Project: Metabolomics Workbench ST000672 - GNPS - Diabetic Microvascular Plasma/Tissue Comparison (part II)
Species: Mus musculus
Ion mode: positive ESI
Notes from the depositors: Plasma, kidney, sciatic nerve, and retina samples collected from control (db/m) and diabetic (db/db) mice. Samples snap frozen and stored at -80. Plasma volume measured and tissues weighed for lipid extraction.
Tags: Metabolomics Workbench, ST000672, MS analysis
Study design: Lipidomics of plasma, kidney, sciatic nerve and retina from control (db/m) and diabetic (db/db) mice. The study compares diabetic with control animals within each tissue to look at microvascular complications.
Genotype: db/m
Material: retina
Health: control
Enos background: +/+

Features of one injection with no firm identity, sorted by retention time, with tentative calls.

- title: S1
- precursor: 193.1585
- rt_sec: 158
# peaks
- 67.061 ... 7
- 77.042 ... 5
- 79.051 ... 2
- 79.060 ... 4
- 81.069 ... 8 C6H9+
- 91.055 ... 10 C7H7+
- 93.070 ... 13 C7H9+
- 95.049 ... 16 C6H7O+ (loss of C7H14)
- 105.072 ... 3
- 107.082 ... 4
- 109.066 ... 27
- 119.086 ... 8 C9H11+ (loss of C4H10O)
- 123.078 ... 6
- 133.098 ... 14
- 135.117 ... 21 C10H15+ (loss of C3H6O)
- 151.107 ... 8
- 175.149 ... 11 C13H19+ (loss of H2O)
- 193.160 ... 100 C13H21O+ (precursor)
Interpretation: Composition C13H21O+; not identified further. This scan alone may not settle the call.
Possible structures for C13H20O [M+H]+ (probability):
  beta-ionone, CC(=O)C=CC1=C(C)CCCC1(C)C (0.10)
  pseudoionone, CC(=O)C=CC=C(C)CCC=C(C)C (0.05)
  not listed (0.85)

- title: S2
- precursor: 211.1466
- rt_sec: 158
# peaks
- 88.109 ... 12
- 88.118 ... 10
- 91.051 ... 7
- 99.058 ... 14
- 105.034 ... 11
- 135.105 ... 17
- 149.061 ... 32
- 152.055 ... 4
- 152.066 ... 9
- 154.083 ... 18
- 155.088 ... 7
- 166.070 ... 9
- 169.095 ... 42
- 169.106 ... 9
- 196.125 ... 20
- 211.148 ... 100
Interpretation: Ion formula probably C14H20Na+. This ion alone may not settle the call.

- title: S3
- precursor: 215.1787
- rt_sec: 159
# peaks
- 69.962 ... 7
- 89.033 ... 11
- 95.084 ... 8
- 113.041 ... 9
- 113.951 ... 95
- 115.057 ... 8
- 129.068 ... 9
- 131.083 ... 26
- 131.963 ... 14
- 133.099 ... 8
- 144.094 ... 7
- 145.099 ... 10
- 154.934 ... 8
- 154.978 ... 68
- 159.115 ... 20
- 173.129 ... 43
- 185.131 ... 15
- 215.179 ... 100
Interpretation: Ion formula probably C16H23+. This spectrum alone may not be enough to confirm it. Much of the strong signal is not assigned to this ion.

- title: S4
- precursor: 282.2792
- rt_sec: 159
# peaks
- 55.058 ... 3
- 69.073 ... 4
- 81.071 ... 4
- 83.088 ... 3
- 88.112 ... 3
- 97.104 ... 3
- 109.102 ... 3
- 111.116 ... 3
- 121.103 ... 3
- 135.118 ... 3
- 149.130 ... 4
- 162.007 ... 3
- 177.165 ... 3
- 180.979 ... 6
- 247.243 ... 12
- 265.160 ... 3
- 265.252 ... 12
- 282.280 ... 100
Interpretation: Probably FA 18:1 amide, C18H35NO, as [M+H]+.

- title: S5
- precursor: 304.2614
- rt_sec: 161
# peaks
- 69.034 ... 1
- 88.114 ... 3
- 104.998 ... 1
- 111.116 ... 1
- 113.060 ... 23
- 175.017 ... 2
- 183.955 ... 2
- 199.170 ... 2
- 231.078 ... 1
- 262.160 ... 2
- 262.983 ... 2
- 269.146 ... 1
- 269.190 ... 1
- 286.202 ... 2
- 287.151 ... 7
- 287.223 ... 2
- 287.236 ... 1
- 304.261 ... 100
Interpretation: Composition C18H35NNaO+; not identified further. This ion alone may not settle the call.

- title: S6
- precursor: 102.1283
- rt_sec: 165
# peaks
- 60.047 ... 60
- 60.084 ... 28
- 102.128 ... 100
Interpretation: Ion formula probably C6H16N+.

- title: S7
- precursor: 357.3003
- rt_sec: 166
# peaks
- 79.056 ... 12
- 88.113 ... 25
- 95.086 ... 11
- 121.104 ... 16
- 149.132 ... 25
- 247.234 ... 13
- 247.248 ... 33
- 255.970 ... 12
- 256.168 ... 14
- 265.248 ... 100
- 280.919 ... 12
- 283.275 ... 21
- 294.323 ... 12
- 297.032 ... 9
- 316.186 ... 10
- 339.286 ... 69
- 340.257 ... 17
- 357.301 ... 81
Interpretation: Composition C21H41O4+; not identified further. This scan alone may not settle the call.

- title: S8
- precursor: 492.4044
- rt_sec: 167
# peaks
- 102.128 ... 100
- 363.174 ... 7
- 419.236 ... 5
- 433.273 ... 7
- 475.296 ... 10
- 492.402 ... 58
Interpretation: Fragments with one fitting formula: 102.128 C6H16N+. Tentative formulas, best first: C30H54NO4+ 0.44. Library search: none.

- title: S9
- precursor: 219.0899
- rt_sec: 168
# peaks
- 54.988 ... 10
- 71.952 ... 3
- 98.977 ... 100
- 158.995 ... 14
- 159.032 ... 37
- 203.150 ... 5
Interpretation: Likely metal adduct ion.

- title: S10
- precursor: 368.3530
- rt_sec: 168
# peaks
- 88.115 ... 4
- 100.115 ... 3
- 309.278 ... 87 C20H37O2+ (loss of C3H9N)
- 351.318 ... 5
- 368.351 ... 100 C23H46NO2+ (precursor)
Interpretation: Ion formula probably C23H46NO2+. This scan alone may not settle the call.

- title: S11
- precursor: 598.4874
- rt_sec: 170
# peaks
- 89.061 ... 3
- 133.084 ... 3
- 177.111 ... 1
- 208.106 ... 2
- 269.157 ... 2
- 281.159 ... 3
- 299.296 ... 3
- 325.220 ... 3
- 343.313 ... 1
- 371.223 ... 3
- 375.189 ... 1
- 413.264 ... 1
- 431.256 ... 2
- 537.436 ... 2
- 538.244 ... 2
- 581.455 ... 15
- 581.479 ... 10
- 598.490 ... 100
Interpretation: Composition C31H68NO9+; not identified further. This scan alone may not settle the call.

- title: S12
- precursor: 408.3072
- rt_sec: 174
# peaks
- 71.087 ... 3
- 149.023 ... 100 C8H5O3+
- 167.034 ... 14 C8H7O4+
- 221.175 ... 11 C11H25O4+
- 250.177 ... 16
- 266.173 ... 6
- 279.159 ... 9 C16H23O4+
- 362.302 ... 4
- 391.285 ... 53 C24H39O4+ (loss of NH3)
- 406.292 ... 4
- 408.310 ... 20 C24H42NO4+ (precursor)
Interpretation: Ion C24H42NO4+, likely [M+NH4]+ of C24H38O4; structure open. Class: Benzene and substituted derivatives.
Possible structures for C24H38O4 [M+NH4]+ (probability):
  Bis(2-ethylhexyl) terephthalate, CCCCC(CC)COC(=O)c1ccc(C(=O)OCC(CC)CCCC)cc1 (0.30)
  bis(2-ethylhexyl) benzene-1,3-dicarboxylate, CCCCC(CC)COC(=O)c1cccc(C(=O)OCC(CC)CCCC)c1 (0.09)
  dioctyl benzene-1,4-dicarboxylate, CCCCCCCCOC(=O)c1ccc(C(=O)OCCCCCCCC)cc1 (0.06)
  bis(6-methylheptyl) benzene-1,3-dicarboxylate, CC(C)CCCCCOC(=O)c1cccc(C(=O)OCCCCCC(C)C)c1 (0.04)
  dioctyl benzene-1,3-dicarboxylate, CCCCCCCCOC(=O)c1cccc(C(=O)OCCCCCCCC)c1 (0.04)
  not listed (0.47)

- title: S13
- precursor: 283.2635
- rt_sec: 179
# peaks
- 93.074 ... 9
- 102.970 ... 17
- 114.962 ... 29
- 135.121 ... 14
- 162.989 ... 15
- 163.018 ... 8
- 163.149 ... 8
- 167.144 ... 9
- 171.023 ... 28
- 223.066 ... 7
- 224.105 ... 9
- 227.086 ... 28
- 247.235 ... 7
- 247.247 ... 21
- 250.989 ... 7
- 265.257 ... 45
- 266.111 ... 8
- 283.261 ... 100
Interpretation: No confident formula. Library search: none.

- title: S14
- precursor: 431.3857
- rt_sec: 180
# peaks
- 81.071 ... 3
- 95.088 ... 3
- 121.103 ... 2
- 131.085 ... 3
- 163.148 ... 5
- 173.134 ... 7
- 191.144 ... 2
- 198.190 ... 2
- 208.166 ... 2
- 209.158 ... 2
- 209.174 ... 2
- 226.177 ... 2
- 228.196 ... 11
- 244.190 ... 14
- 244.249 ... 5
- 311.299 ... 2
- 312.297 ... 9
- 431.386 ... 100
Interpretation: Fragments with one fitting formula: 173.134 C13H17+, 163.148 C12H19+. No confident formula. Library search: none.

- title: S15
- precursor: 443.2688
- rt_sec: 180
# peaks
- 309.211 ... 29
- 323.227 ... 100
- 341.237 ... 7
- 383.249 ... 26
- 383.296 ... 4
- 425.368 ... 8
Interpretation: Losses from the precursor: C2H4O2 to 383.249. Tentative formulas, best first: C21H39N4O4S+ 0.08. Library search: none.

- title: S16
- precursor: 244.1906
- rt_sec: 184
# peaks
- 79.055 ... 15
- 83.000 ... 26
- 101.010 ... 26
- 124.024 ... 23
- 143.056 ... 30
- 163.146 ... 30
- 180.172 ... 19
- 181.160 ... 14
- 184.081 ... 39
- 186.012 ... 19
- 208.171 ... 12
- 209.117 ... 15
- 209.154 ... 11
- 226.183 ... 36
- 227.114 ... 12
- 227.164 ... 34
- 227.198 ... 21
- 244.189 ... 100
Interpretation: Losses from the precursor: NH3 to 227.164, H2O + NH3 to 209.154, 2 H2O to 208.171. No confident formula. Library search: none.

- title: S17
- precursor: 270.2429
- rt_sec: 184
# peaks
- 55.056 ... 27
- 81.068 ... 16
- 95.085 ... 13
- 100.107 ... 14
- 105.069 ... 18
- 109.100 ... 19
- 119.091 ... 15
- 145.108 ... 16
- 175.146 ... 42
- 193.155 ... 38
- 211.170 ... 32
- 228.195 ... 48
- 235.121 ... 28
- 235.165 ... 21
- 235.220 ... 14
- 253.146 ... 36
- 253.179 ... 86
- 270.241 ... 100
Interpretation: Ion C16H32NO2+, likely [M+H]+ of C16H31NO2; structure open.

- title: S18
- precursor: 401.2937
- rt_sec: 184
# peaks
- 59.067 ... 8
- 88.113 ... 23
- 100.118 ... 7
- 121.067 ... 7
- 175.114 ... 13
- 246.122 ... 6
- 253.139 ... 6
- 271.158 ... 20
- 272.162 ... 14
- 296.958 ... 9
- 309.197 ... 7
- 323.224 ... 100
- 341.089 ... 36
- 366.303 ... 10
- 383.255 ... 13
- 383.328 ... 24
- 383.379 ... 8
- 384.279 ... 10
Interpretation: Fragments with one fitting formula: 88.113 C5H14N+. No confident formula. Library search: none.

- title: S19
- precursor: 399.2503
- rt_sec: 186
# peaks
- 55.057 ... 2
- 57.071 ... 4
- 59.056 ... 3
- 59.065 ... 2
- 101.097 ... 2 C6H13O+
- 123.053 ... 4
- 143.008 ... 4
- 158.990 ... 2
- 199.073 ... 18 C6H16O5P+
- 256.969 ... 3
- 299.161 ... 23 C12H28O6P+
- 338.968 ... 2
- 339.280 ... 2
- 341.197 ... 3
- 353.329 ... 8
- 358.223 ... 3
- 381.317 ... 9
- 399.250 ... 100 C18H40O7P+ (precursor)
Interpretation: [M+H]+ of C18H39O7P; best candidate, uncertain: Tri(butoxyethyl)phosphate, CCCCOCCOP(=O)(OCCOCCCC)OCCOCCCC. Class: Organic phosphoric acids and derivatives.
Possible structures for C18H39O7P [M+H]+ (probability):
  Tri(butoxyethyl)phosphate, CCCCOCCOP(=O)(OCCOCCCC)OCCOCCCC (0.68)
  tris[1-(2-methylpropoxy)ethyl] phosphate, CC(C)COC(C)OP(=O)(OC(C)OCC(C)C)OC(C)OCC(C)C (0.06)
  not listed (0.26)

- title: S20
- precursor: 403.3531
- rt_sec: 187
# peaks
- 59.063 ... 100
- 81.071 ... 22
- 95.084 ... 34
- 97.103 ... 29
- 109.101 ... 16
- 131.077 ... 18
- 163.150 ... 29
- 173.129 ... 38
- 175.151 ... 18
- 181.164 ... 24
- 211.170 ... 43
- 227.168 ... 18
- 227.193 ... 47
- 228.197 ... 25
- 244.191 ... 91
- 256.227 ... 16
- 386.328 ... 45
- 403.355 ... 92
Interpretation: Losses from the precursor: NH3 to 386.328. Fragments with one fitting formula: 109.101 C8H13+, 81.071 C6H9+. No confident formula. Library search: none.

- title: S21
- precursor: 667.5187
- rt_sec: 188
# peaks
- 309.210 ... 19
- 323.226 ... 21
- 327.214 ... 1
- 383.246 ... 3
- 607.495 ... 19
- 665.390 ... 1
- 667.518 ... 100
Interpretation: Losses from the precursor: C2H4O2 to 607.495. Tentative formulas, best first: C36H77O6P2+ 0.27. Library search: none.

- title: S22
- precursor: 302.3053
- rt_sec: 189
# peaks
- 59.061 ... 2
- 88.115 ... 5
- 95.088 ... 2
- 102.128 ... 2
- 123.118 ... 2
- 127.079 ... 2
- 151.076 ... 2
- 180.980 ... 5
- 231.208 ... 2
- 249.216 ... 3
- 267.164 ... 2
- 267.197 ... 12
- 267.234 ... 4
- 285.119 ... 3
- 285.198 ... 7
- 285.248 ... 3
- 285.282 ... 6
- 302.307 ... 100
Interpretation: Ion formula probably C18H40NO2+.

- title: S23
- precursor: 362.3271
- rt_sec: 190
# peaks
- 57.073 ... 4
- 71.087 ... 4
- 95.086 ... 4 C7H11+
- 253.253 ... 28 C17H33O+
- 271.262 ... 9 C17H35O2+ (loss of C3H9NO2)
- 327.290 ... 100 C20H39O3+ (loss of H2O + NH3)
- 345.300 ... 52 C20H41O4+ (loss of NH3)
- 362.326 ... 16 C20H44NO4+ (precursor)
Interpretation: Probably MG 17:0, C20H40O4, as [M+NH4]+.

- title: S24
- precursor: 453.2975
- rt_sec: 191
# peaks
- 271.267 ... 3
- 327.290 ... 100 C20H39O3+
- 352.314 ... 4
- 435.287 ... 40 C22H44O6P+ (loss of H2O)
Interpretation: Ion C22H46O7P+, likely [M+H]+ of C22H45O7P; structure open.
Possible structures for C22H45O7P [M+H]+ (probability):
  CCCCCCCCCCCCCCCCC(=O)OCC(O)COP(=O)(OC)OC (in silico) (0.15)
  not listed (0.85)

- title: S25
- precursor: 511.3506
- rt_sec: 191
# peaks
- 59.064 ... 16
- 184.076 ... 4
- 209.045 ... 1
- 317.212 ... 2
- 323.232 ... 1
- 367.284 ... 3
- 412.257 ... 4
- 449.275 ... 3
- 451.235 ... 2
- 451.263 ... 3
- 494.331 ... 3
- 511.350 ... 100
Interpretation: Ion formula probably C24H52N2O7P+. This ion alone may not settle the call.
